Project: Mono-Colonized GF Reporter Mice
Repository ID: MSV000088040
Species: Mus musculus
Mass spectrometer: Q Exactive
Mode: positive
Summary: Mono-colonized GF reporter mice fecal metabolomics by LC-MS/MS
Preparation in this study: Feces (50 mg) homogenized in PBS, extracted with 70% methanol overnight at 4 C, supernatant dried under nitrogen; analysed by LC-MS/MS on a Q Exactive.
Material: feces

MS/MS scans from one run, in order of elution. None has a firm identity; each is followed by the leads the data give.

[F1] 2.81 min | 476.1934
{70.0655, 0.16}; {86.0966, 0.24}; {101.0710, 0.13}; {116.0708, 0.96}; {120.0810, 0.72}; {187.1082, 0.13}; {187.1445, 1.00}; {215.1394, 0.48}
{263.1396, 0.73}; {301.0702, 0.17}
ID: Fragments with one fitting formula: 120.0810 C8H10N+, 116.0708 C5H10NO2+, 101.0710 C4H9N2O+, 86.0966 C5H12N+, 70.0655 C4H8N+. Commonly read as 120.0810 (phenylalanine immonium), 86.0966 (leucine or isoleucine immonium), 70.0655 (proline immonium), though other structures fit. Tentative formulas, best first: C25H26N5O5+ (79% of fragment height). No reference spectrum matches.

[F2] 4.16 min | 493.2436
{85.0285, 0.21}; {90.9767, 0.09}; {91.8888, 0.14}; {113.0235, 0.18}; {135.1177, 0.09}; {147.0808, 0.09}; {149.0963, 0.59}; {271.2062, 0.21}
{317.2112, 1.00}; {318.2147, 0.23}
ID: Best ion formula, uncertain: C26H37O9+.
Annotated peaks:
317.2112 = C20H29O3+
271.2062 = C19H27O+
149.0963 = C10H13O+
147.0808 = C10H11O+
135.1177 = C10H15+
113.0235 = C5H5O3+
85.0285 = C4H5O2+

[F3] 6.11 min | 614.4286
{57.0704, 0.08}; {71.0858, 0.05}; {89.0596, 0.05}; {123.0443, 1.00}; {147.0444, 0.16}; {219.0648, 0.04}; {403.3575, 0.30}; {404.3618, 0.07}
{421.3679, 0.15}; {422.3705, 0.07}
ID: Best ion formula, uncertain: C33H60NO9+.
Annotated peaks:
421.3679 = C27H49O3+
403.3575 = C27H47O2+
219.0648 = C12H11O4+
147.0444 = C9H7O2+
123.0443 = C7H7O2+
71.0858 = C5H11+
57.0704 = C4H9+

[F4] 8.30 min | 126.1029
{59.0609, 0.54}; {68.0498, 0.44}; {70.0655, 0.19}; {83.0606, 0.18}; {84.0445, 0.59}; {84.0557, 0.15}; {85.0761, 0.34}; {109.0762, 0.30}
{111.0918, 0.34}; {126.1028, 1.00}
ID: Composition C6H12N3+; not identified further.
Annotated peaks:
126.1028 = C6H12N3+ (precursor)
109.0762 = C6H9N2+ loss of NH3
85.0761 = C4H9N2+ loss of C2H3N
84.0557 = C3H6N3+ loss of C3H6
83.0606 = C4H7N2+ loss of C2H5N
70.0655 = C4H8N+ loss of C2H4N2
68.0498 = C4H6N+ loss of C2H6N2
59.0609 = C2H7N2+ loss of C4H5N
